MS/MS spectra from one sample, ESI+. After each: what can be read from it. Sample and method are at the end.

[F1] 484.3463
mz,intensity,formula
81.0703,54,C6H9+
85.0650,121,C5H9O+
89.0600,81,
93.0704,56,C7H9+
95.0857,115,C7H11+
105.0339,95,C7H5O+
105.0702,40,
107.0859,41,C8H11+
109.1016,64,C8H13+
111.1174,73,C8H15+
119.0864,41,C9H11+
121.1018,45,C9H13+
133.1014,40,
135.0811,105,C9H11O+
142.0871,53,C7H12NO2+
149.0599,999,C9H9O2+
149.0968,51,C10H13O+
151.1134,39,
154.1234,70,C9H16NO+
163.0758,177,C10H11O2+
167.1074,52,C10H15O2+
186.1500,79,C10H20NO2+
229.1806,102,C13H25O3+
249.1861,39,
277.1822,172,
293.1582,95,
295.1741,100,
311.1678,506,C17H27O3S+
What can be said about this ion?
Best ion formula, uncertain: C27H50NO4S+. Class: Steroids and steroid derivatives. Estimated probability 0.66. tR 679 s.
Possible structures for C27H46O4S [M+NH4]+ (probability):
30% cholesterol sulfate, CC(C)CCCC(C)C1CCC2C3CC=C4CC(OS(=O)(=O)O)CCC4(C)C3CCC12C
70% none of these

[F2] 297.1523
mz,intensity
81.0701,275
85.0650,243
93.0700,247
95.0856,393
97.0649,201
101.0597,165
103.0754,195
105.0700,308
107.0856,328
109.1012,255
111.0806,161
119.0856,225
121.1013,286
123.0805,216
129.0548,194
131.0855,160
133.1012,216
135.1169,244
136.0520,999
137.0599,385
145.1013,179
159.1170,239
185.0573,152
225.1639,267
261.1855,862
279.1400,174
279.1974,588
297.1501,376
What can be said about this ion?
Low-mass fragments fit 159.1170 C12H15+, 145.1013 C11H13+, 137.0599 C8H9O2+, 135.1169 C10H15+, 133.1012 C10H13+, 131.0855 C10H11+, 129.0548 C6H9O3+, 123.0805 C8H11O+, 121.1013 C9H13+, 119.0856 C9H11+, 111.0806 C7H11O+, 109.1012 C8H13+, 107.0856 C8H11+, 105.0700 C8H9+, 103.0754 C5H11O2+, 101.0597 C5H9O2+, 97.0649 C6H9O+, 95.0856 C7H11+, 93.0700 C7H9+, 85.0650 C5H9O+, 81.0701 C6H9+. No confident formula. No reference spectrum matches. tR 591 s.

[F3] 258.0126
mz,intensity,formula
93.0701,21,
98.0603,17,
99.0442,22,
100.0757,21,
125.0598,18,
135.0807,18,
137.0594,18,
152.0710,18,
160.0760,42,C10H10NO+ loss of H3BrO
161.0837,151,C10H11NO+•
161.0959,20,
163.0758,18,
166.0870,23,
181.0856,22,
194.0809,19,
205.0867,30,
205.1222,20,
213.1237,47,
221.9919,30,
222.0748,17,
223.0969,44,
223.1330,49,
240.0021,999,C10H11BrNO+ loss of H2O
240.0867,45,
240.1241,36,
241.1052,58,
241.1423,24,
258.0129,226,precursor
What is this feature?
Ion C10H13BrNO2+, likely [M+H]+ of C10H12BrNO2; structure open. Estimated probability 0.80. tR 90 s.

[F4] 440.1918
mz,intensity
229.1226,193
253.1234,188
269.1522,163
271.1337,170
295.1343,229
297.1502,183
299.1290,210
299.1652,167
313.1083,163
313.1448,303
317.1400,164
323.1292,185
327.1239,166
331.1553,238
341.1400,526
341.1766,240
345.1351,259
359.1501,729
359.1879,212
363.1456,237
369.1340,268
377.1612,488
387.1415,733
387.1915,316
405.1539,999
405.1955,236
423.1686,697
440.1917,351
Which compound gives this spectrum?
Ion C21H30NO9+, likely [M+NH4]+ of C21H26O9; structure open. tR 309 s.

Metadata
Source given for the study: environmental samples
MS platform: Q Exactive
Study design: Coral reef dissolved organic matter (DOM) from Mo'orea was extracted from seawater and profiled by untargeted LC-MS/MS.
Method: Q Exactive LC-MS/MS, PPL extract
Material: seawater DOM (PPL extract)
Setting: coral reef, Mo'orea
Dataset: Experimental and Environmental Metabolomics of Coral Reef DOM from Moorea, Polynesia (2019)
